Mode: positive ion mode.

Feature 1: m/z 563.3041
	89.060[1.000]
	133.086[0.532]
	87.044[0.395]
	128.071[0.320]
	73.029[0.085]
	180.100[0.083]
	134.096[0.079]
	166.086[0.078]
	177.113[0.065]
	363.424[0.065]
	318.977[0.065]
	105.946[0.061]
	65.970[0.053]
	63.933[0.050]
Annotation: Likely formula C25H48O12 ([M+Na]+, ion C25H48NaO12+). This ion alone may not settle the call. (p = 0.83). It comes off at 243 s.
Peaks: 73.029: C3H5O2+; 87.044: C4H7O2+; 89.060: C4H9O2+; 177.113: C8H17O4+

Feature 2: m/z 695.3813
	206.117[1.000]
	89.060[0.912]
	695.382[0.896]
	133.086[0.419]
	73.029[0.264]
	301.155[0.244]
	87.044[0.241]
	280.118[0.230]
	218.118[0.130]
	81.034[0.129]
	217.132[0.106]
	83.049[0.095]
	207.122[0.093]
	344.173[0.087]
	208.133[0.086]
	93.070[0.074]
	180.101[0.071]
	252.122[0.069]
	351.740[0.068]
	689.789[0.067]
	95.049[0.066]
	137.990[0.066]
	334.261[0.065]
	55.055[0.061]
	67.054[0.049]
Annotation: Likely formula C31H60O15 ([M+Na]+, ion C31H60NaO15+). This ion alone may not settle the call. (p = 0.92). It comes off at 249 s.
Peaks: 55.055: C4H7+; 67.054: C5H7+; 73.029: C3H5O2+; 81.034: C5H5O+; 83.049: C5H7O+; 87.044: C4H7O2+; 89.060: C4H9O2+; 93.070: C7H9+; 95.049: C6H7O+; 695.382: C31H60NaO15+ (precursor)

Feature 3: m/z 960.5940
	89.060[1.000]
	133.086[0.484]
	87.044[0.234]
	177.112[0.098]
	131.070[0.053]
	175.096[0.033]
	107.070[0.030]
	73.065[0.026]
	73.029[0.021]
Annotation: [M+NH4]+ of C42H86O22, probably OCCOCCOCCOCCOCCOCCOCCOCCOCCOCCOCCOCCOCCOCCOCCOCCOCCOCCOCCOCCOCCO. Class: Organooxygen compounds. (p = 0.77). It comes off at 210 s.
Chance of each structure for C42H86O22 [M+NH4]+: OCCOCCOCCOCCOCCOCCOCCOCCOCCOCCOCCOCCOCCOCCOCCOCCOCCOCCOCCOCCOCCO, p=77%; something else, p=23%
Peaks: 87.044: C4H7O2+; 89.060: C4H9O2+ (*CCOCCO); 131.070: C6H11O3+; 177.112: C8H17O4+ (*CCOCCOCCOCCO)

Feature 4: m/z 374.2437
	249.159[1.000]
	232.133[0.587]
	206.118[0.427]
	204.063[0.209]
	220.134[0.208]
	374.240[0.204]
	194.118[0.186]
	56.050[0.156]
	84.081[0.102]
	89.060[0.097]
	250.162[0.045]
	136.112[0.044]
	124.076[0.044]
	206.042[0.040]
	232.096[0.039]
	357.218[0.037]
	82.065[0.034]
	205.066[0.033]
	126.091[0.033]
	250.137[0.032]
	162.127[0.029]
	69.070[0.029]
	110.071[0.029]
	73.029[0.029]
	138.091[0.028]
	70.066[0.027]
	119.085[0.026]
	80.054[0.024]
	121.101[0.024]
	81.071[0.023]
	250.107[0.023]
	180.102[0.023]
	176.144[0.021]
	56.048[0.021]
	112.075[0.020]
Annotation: Likely formula C21H31N3O3 ([M+H]+, ion C21H32N3O3+). (p = 0.82). It comes off at 206 s.
Peaks: 56.050: C3H6N+; 84.081: C5H10N+; 124.076: C7H10NO+; 136.112: C9H14N+; 194.118: C11H16NO2+; 206.118: C12H16NO2+; 232.133: C14H18NO2+; 249.159: C14H21N2O2+; 374.240: C21H32N3O3+ (precursor)

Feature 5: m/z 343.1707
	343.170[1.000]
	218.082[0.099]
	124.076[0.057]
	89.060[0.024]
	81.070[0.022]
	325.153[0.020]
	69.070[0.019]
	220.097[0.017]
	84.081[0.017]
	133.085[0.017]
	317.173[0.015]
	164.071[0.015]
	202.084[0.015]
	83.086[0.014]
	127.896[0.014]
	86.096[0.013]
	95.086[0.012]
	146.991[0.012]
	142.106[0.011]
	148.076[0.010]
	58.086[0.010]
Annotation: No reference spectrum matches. Formula: undetermined. Small ions: 124.076 C7H10NO+, 95.086 C7H11+, 89.060 C4H9O2+, 86.096 C5H12N+, 84.081 C5H10N+, 83.086 C6H11+, 81.070 C6H9+, 69.070 C5H9+. Often a marker: 89.060 (polyethylene glycol unit), 84.081 (lysine or pipecolate immonium); isomers are possible. It comes off at 222 s.

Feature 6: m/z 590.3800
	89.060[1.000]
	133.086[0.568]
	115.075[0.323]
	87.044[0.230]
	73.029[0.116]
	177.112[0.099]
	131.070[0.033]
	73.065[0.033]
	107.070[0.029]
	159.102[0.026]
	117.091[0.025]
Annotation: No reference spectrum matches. Tentative formulas, best first: C30H57NO8P+ (score 0.49, explains 98%); C32H52N3O7+ (score 0.18, explains 98%). Small ions: 115.075 C6H11O2+, 89.060 C4H9O2+, 87.044 C4H7O2+, 73.029 C3H5O2+. Often a marker: 89.060 (polyethylene glycol unit); isomers are possible. It comes off at 203 s.

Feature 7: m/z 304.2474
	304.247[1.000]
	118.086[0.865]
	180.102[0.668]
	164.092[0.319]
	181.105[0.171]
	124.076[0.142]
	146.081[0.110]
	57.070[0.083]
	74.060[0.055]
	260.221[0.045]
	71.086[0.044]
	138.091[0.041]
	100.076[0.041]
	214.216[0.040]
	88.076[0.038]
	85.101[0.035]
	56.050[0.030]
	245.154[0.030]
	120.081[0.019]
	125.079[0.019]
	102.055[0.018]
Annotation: Likely formula C16H34NO4 ([M]+, ion C16H34NO4+). Class: Carboxylic acids and derivatives. (p = 0.88). It comes off at 252 s.
Chance of each structure for C16H34NO4 [M]+: CCCCCCCCCC[N+](CCO)(CCO)CC(=O)O (in silico), p=21%; something else, p=79%
Peaks: 57.070: C4H9+; 71.086: C5H11+; 74.060: C3H8NO+; 85.101: C6H13+; 88.076: C4H10NO+; 100.076: C5H10NO+; 118.086: C5H12NO2+; 124.076: C7H10NO+; 138.091: C8H12NO+; 146.081: C6H12NO3+; 164.092: C6H14NO4+; 214.216: C13H28NO+; 260.221: C14H30NO3+; 304.247: C16H34NO4+ (precursor)

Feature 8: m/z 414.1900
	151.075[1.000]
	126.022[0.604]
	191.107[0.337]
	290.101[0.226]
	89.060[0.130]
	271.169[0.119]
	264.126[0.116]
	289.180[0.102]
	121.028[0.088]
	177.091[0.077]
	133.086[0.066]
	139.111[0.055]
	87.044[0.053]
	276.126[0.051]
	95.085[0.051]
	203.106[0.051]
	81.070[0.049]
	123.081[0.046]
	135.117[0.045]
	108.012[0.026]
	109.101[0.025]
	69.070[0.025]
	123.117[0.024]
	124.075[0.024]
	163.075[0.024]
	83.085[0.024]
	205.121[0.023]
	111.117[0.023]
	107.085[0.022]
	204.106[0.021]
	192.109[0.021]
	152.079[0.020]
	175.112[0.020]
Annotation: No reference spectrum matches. Formula: undetermined. Small ions: 151.075 C9H11O2+, 139.111 C9H15O+, 95.085 C7H11+, 89.060 C4H9O2+, 87.044 C4H7O2+. It comes off at 238 s.

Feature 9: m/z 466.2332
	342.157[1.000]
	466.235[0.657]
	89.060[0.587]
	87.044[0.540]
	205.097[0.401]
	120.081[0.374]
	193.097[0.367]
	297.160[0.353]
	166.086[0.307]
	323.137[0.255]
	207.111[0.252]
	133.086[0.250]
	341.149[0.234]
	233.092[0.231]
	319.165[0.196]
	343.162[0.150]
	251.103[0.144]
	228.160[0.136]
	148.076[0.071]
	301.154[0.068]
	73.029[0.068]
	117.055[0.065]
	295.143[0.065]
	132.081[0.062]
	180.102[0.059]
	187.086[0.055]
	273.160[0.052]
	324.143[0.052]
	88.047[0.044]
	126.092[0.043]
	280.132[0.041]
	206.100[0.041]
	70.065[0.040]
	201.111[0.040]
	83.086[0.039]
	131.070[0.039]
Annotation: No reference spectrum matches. Formula: undetermined. Small ions: 132.081 C9H10N+, 120.081 C8H10N+, 117.055 C5H9O3+, 89.060 C4H9O2+, 87.044 C4H7O2+, 73.029 C3H5O2+. Often a marker: 120.081 (phenylalanine immonium), 89.060 (polyethylene glycol unit); isomers are possible. It comes off at 223 s.

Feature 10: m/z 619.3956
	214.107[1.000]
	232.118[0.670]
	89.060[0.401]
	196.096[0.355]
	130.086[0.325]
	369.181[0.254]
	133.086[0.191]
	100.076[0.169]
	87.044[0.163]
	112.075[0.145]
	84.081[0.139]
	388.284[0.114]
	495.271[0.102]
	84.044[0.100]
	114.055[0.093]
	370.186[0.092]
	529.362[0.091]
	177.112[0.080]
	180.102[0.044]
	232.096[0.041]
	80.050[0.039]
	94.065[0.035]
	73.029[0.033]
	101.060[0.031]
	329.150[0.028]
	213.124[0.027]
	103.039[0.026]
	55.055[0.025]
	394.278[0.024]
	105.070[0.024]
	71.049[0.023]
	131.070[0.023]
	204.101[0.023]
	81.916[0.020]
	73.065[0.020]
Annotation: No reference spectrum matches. Tentative formulas, best first: C34H55N2O8+ (score 0.15, explains 94%). Small ions: 130.086 C6H12NO2+, 114.055 C5H8NO2+, 112.075 C6H10NO+, 100.076 C5H10NO+, 89.060 C4H9O2+, 87.044 C4H7O2+, 84.081 C5H10N+, 84.044 C4H6NO+. Often a marker: 89.060 (polyethylene glycol unit); isomers are possible. It comes off at 248 s.

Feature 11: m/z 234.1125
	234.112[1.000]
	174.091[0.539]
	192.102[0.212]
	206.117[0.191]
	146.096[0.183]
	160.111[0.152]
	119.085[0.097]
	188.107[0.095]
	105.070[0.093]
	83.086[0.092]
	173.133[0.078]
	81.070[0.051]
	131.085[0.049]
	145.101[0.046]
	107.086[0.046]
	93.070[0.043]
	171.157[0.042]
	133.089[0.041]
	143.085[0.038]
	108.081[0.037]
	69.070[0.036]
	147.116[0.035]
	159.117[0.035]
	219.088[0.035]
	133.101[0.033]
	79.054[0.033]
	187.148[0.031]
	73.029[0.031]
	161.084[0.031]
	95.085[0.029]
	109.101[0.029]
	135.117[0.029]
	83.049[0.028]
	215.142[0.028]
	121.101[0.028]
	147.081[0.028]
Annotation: Best ion formula, uncertain: C13H16NO3+. (p = 0.83). It comes off at 237 s.
Peaks: 69.070: C5H9+; 73.029: C3H5O2+; 79.054: C6H7+; 81.070: C6H9+; 83.049: C5H7O+; 83.086: C6H11+; 93.070: C7H9+; 95.085: C7H11+; 105.070: C8H9+; 107.086: C8H11+; 108.081: C7H10N+; 109.101: C8H13+; 119.085: C9H11+; 121.101: C9H13+; 131.085: C10H11+; 135.117: C10H15+; 143.085: C11H11+; 145.101: C11H13+; 146.096: C10H12N+; 147.081: C10H11O+; 147.116: C11H15+; 159.117: C12H15+; 174.091: C11H12NO+; 188.107: C12H14NO+; 192.102: C11H14NO2+; 206.117: C12H16NO2+; 234.112: C13H16NO3+ (precursor)

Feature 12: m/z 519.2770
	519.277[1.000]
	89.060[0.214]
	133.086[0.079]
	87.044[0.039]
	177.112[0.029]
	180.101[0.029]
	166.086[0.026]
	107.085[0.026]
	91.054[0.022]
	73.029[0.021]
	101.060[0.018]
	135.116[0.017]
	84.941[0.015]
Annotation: Likely formula C23H44O11 ([M+Na]+, ion C23H44NaO11+). This ion alone may not settle the call. (p = 0.82). It comes off at 239 s.
Peaks: 73.029: C3H5O2+; 87.044: C4H7O2+; 89.060: C4H9O2+; 91.054: C7H7+; 101.060: C5H9O2+; 107.085: C8H11+; 135.116: C10H15+; 177.112: C8H17O4+; 519.277: C23H44NaO11+ (precursor)

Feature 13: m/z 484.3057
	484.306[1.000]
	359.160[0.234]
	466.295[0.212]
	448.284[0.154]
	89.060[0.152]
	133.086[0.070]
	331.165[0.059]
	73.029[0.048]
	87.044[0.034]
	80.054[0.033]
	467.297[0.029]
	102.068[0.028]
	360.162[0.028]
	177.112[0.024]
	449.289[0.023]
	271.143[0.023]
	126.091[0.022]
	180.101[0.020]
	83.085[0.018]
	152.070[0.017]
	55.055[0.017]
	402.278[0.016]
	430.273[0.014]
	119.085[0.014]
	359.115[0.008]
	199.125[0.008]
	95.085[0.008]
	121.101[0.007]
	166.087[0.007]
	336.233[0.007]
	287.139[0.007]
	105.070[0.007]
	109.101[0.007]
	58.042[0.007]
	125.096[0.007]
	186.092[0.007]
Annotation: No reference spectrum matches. Formula: undetermined. Mass differences fit H2O to 466.295, 2 H2O to 448.284. Small ions: 152.070 C8H10NO2+, 126.091 C7H12NO+, 119.085 C9H11+, 89.060 C4H9O2+, 87.044 C4H7O2+, 83.085 C6H11+, 73.029 C3H5O2+, 55.055 C4H7+. Often a marker: 89.060 (polyethylene glycol unit); isomers are possible. It comes off at 244 s.

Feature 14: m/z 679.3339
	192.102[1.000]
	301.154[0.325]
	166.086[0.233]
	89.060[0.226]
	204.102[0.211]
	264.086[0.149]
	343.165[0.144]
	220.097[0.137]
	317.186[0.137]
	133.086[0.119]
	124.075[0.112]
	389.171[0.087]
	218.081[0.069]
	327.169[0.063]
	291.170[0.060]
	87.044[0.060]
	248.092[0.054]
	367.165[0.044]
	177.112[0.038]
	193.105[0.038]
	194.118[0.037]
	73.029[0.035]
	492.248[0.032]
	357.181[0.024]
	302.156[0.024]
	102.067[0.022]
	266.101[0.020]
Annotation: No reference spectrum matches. Formula: undetermined. Small ions: 124.075 C7H10NO+, 89.060 C4H9O2+, 87.044 C4H7O2+. Often a marker: 89.060 (polyethylene glycol unit); isomers are possible. It comes off at 248 s.

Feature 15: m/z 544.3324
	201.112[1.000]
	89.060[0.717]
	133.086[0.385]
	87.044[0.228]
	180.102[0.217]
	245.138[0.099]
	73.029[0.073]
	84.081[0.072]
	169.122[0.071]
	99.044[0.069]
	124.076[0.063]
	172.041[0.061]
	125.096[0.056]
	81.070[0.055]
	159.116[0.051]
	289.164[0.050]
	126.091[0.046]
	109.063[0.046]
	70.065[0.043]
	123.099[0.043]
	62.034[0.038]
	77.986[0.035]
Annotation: Ion formula C24H50NO12+; adduct and structure open. This scan alone may not settle the call. (p = 0.93). It comes off at 227 s.
Peaks: 73.029: C3H5O2+; 81.070: C6H9+; 87.044: C4H7O2+; 89.060: C4H9O2+; 99.044: C5H7O2+; 125.096: C8H13O+; 159.116: C12H15+; 169.122: C10H17O2+; 180.102: C10H14NO2+; 201.112: C10H17O4+; 245.138: C12H21O5+; 289.164: C14H25O6+

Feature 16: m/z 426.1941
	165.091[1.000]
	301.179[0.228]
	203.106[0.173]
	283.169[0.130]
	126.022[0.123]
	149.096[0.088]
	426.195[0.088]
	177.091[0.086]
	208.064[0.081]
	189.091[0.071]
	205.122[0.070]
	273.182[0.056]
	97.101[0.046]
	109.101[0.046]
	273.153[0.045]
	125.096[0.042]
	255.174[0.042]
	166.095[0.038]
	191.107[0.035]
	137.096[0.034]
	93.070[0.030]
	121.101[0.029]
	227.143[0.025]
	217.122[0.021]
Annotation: Likely formula C21H31NO6S ([M+H]+, ion C21H32NO6S+). (p = 0.83). It comes off at 235 s.
Peaks: 97.101: C7H13+; 109.101: C8H13+; 125.096: C8H13O+; 126.022: C2H8NO3S+; 149.096: C10H13O+; 165.091: C10H13O2+; 177.091: C11H13O2+; 189.091: C12H13O2+; 203.106: C13H15O2+; 205.122: C13H17O2+; 208.064: C7H14NO4S+; 255.174: C18H23O+; 283.169: C19H23O2+; 301.179: C19H25O3+; 426.195: C21H32NO6S+ (precursor)

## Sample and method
Organism or sample type: Homo sapiens
MS platform: Q Exactive
Study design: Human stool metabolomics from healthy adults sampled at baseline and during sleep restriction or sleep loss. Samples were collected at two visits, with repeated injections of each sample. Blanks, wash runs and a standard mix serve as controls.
Sample metadata: method: C18 reverse phase, positive mode, Q Exactive; treatment: baseline (normal sleep); time: visit 1; material: stool; extract: ethanol-water (9:1)
Data set: ONR Primary - Stool
Tags: metabolomics, GNPS, Humans, Sleep
